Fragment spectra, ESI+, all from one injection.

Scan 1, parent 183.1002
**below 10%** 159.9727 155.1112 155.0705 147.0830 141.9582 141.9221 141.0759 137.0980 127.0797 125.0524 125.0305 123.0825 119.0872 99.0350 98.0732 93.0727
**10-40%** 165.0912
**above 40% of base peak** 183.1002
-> Ion C10H15O3+, likely [M+H]+ of C10H14O3; structure open. Observed at 2.0 min.
Annotated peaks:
183.1002 C10H15O3+ precursor
165.0912 C10H13O2+ (loss of H2O)
155.0705 C8H11O3+ (loss of C2H4)
119.0872 C9H11+ (loss of CH2O2 + H2O)

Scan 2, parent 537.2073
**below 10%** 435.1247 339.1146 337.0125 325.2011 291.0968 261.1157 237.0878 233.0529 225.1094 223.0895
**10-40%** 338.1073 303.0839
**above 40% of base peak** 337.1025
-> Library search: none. No confident formula. Observed at 2.0 min.

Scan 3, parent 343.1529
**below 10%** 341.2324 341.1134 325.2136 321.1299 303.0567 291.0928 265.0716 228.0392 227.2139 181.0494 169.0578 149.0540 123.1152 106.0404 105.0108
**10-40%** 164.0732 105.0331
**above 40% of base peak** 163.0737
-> Tentatively Di(propylene glycol) dibenzoate, CC(COCC(C)OC(=O)c1ccccc1)OC(=O)c1ccccc1 (C20H22O5, [M+H]+). A better scan would help confirm this. Observed at 2.0 min.
Ranked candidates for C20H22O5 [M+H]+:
Di(propylene glycol) dibenzoate, CC(COCC(C)OC(=O)c1ccccc1)OC(=O)c1ccccc1 (0.51)
3-(3-benzoyloxypropoxy)propyl benzoate, O=C(OCCCOCCCOC(=O)c1ccccc1)c1ccccc1 (0.07)
2-(2-benzoyloxypropoxy)propyl benzoate, CC(COC(=O)c1ccccc1)OCC(C)OC(=O)c1ccccc1 (0.06)
other (0.36)
Annotated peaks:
181.0494 C9H9O4+ (loss of C11H14O)
163.0737 C10H11O2+ (loss of C10H12O3)
105.0331 C7H5O+

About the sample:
Species: Homo sapiens
Acquired on: maXis
Study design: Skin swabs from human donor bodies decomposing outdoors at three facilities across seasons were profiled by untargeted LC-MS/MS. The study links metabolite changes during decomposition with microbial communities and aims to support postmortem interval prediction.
Material: skin swab
Method: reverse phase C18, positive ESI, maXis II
Clinical group: deceased
Extract: 80% methanol
Treatment: decomposition of donor body outdoors
Data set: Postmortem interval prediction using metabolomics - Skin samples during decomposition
